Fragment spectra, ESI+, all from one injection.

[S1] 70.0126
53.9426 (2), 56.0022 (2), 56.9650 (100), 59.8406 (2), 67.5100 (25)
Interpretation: Likely inorganic or metal-containing ion. This scan alone may not settle the call. Observed at 1189 s.

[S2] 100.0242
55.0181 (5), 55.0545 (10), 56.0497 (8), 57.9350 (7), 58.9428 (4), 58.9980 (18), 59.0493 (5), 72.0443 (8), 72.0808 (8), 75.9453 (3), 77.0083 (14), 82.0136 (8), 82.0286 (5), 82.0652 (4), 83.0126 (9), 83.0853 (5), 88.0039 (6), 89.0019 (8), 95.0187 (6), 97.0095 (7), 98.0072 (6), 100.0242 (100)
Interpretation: Neutral losses: H2O to 82.0136. Observed at 1190 s.

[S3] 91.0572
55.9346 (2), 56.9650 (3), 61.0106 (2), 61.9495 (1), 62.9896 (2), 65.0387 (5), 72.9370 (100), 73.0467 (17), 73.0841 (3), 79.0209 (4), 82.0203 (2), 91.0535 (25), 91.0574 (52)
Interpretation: Neutral losses: H2O to 73.0467. Observed at 1191 s.

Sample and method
Source: Homo sapiens
Material: meconium
Method: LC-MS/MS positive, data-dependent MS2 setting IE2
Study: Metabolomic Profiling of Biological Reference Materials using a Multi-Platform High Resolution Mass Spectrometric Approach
Keywords: Metabolomics, Biofluid
